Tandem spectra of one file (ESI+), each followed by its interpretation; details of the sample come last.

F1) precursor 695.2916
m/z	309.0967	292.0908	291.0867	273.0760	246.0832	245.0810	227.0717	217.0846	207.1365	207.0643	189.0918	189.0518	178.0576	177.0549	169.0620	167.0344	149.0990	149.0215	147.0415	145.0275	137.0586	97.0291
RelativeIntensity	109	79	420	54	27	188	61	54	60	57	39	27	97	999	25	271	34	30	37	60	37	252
ann	C15H17O7+	-	C15H15O6+	C15H13O5+	-	C14H13O4+	-	-	-	-	-	-	-	C10H9O3+	-	C8H7O4+	-	-	-	-	-	C5H5O2+
What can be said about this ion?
Tentative composition C34H47O15+. It comes off at 4.5 min.

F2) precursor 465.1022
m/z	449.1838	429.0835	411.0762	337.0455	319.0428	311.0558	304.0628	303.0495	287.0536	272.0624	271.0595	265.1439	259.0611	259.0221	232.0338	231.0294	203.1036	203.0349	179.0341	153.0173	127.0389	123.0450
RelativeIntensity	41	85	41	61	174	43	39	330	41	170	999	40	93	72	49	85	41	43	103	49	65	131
ann	-	C21H17O10+ (loss of 2 H2O)	-	-	-	C17H11O6+	-	C15H11O7+	-	-	C15H11O5+	-	C14H11O5+	-	-	C12H7O5+	-	C11H7O4+	C9H7O4+	-	C6H7O3+	C7H7O2+
Which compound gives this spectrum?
Tentative composition C21H21O12+. It comes off at 1.9 min.

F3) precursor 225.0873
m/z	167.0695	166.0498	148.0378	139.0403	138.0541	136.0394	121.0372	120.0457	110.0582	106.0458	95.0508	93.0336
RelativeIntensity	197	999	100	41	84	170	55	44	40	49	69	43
ann	C9H11O3+ (loss of CH2N2O)	C8H8NO3+ (loss of C2H5NO)	-	-	-	C7H6NO2+ (loss of C3H7NO2)	-	-	-	-	-	C6H5O+
What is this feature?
The ion is C10H13N2O4+. This scan alone may not settle the call. It comes off at 0.5 min.

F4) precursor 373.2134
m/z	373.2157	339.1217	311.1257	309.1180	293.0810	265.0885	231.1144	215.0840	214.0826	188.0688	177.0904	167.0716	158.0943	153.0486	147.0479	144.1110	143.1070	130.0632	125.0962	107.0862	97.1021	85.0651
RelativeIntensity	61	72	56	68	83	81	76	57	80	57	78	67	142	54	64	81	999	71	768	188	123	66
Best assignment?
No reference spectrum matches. Formula: undetermined. Small ions: 143.1070 C8H15O2+, 125.0962 C8H13O+, 107.0862 C8H11+, 85.0651 C5H9O+. It comes off at 4.3 min.

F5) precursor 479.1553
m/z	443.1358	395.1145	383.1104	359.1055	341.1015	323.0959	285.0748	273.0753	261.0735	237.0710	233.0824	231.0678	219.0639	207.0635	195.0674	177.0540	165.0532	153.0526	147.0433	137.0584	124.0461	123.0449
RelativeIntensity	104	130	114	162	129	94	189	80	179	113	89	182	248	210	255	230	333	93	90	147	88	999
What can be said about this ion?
The ion is C23H27O11+. It comes off at 4.7 min.

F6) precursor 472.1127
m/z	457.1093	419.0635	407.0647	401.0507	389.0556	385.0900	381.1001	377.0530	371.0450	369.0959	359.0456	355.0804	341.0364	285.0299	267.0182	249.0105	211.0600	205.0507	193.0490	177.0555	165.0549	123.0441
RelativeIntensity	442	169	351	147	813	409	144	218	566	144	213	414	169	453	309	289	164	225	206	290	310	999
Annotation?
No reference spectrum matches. Formula: undetermined. Small ions: 123.0441 C7H7O2+. It comes off at 3.6 min.

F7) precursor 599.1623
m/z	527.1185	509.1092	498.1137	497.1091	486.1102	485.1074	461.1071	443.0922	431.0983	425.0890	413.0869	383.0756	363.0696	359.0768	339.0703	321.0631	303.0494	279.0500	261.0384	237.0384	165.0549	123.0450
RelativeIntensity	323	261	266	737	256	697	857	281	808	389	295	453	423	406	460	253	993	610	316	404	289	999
ann	C26H23O12+ (loss of H8O4)	C26H21O11+ (loss of H10O5)	-	C25H21O11+	-	C24H21O11+	C22H21O11+	-	C21H19O10+	-	-	-	-	C18H15O8+	C15H15O9+	-	C15H11O7+	C13H11O7+	-	-	C9H9O3+	C7H7O2+
What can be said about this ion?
Tentative composition C26H31O16+. It comes off at 3.2 min.
Chance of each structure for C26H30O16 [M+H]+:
- O=C(C(=O)c1ccc(O)c(C2OC(CO)C(O)C(O)C2O)c1O)c1ccc(O)c(C2OC(CO)C(O)C(O)C2O)c1O: 0.16
- other: 0.84

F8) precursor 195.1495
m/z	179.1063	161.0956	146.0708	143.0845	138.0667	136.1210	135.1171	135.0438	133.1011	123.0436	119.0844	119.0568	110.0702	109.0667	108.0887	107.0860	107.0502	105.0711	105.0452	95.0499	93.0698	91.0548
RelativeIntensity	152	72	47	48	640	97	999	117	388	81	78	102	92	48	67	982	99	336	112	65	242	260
ann	-	-	-	-	-	-	C10H15+ (loss of CH4N2O)	-	C10H13+ (loss of CH6N2O)	-	-	-	-	-	-	C8H11+ (loss of C3H8N2O)	C7H7O+ (loss of C4H12N2)	-	C6H5N2+ (loss of C5H14O)	C6H7O+	C7H9+	C7H7+
Identity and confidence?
Tentative composition C11H19N2O+. This scan alone may not settle the call. It comes off at 3.7 min.

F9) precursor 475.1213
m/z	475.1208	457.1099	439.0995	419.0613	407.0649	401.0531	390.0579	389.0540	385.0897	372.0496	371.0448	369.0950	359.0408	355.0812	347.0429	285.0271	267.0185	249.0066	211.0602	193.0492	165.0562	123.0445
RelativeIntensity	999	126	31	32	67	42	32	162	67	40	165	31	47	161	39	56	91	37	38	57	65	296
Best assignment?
Tentatively Aspalathin, O=C(CCc1ccc(O)c(O)c1)c1c(O)cc(O)c(C2OC(CO)C(O)C(O)C2O)c1O or a related isomer (C21H24O11, [M+Na]+). It comes off at 3.6 min.

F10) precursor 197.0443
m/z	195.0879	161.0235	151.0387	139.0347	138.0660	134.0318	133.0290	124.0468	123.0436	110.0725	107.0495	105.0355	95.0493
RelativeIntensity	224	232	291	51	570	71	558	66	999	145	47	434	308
ann	-	C9H5O3+ (loss of 2 H2O)	C8H7O3+ (loss of CH2O2)	-	-	-	C8H5O2+ (loss of CH2O2 + H2O)	-	C7H7O2+ (loss of C2H2O3)	-	C7H7O+ (loss of C2H2O4)	-	C6H7O+
Best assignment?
Ion C9H9O5+, likely [M+H]+ of C9H8O5; structure open. It comes off at 0.8 min.

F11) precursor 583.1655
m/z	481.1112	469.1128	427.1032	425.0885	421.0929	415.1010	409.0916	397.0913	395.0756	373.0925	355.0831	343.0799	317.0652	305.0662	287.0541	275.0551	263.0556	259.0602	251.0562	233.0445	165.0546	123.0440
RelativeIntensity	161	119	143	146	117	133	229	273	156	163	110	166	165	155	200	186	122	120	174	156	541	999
ann	-	C24H21O10+	-	-	C23H17O8+	-	-	-	-	C19H17O8+	-	-	C16H13O7+	C15H13O7+	-	C14H11O6+	C13H11O6+	C14H11O5+	C12H11O6+	C12H9O5+	C9H9O3+	C7H7O2+
Which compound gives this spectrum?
Tentative composition C26H31O15+. It comes off at 3.4 min.

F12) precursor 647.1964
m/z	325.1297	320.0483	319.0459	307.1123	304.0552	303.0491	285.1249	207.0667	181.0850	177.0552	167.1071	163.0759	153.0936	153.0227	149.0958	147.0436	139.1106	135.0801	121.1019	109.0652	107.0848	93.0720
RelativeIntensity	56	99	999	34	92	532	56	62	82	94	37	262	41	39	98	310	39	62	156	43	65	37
ann	C16H21O7+	-	C15H11O8+	-	-	C15H11O7+	-	-	-	C10H9O3+	-	C10H11O2+	-	-	C10H13O+	C9H7O2+	-	C9H11O+	C9H13+	C7H9O+	C8H11+	-
Identity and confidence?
Tentative composition C31H35O15+. It comes off at 4.6 min.

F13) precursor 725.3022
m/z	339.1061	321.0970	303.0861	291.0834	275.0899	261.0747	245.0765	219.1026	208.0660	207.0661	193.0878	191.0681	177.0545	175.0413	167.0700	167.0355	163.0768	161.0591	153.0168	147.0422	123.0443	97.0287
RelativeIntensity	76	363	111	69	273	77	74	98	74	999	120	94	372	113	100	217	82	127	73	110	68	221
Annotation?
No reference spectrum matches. Formula: undetermined. Small ions: 123.0443 C7H7O2+, 97.0287 C5H5O2+. It comes off at 4.5 min.

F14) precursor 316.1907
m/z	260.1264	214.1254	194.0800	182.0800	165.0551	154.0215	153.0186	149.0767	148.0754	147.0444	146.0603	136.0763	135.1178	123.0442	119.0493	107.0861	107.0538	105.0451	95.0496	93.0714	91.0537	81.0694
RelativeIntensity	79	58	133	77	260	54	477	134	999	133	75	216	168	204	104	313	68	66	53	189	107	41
ann	-	-	-	-	C9H9O3+	-	-	-	C9H10NO+	C9H7O2+	C9H8NO+	C8H10NO+	C10H15+	C7H7O2+	C8H7O+	C8H11+	-	-	C6H7O+	-	C7H7+	C6H9+
Identity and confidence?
Ion C19H26NO3+, likely [M+H]+ of C19H25NO3; structure open. It comes off at 4.0 min.
Chance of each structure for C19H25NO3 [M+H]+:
- CC1=C(CNC(Cc2ccc(O)cc2)C(=O)O)C(C)(C)CC=C1: 0.15
- other: 0.85

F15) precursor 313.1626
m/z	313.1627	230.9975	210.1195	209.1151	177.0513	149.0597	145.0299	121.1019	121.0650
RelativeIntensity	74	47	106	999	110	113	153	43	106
ann	C14H26NaO6+ precursor	-	-	C10H18NaO3+	-	C9H9O2+	-	C9H13+	C8H9O+
Which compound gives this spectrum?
Tentative composition C14H26NaO6+. It comes off at 4.7 min.

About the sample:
Source given for the study: food metagenome
Instrument: maXis
Study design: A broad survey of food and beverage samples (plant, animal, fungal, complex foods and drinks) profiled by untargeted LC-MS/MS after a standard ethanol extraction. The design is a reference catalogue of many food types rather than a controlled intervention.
Material: Tea_herbal
Setting: solid material, frozen
Method: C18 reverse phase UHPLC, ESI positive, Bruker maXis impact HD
Food category: food_source_plant
Extract: ethanol-water (19:1)
Dataset: GFOP - Food - Beverage - Data set 1
Keywords: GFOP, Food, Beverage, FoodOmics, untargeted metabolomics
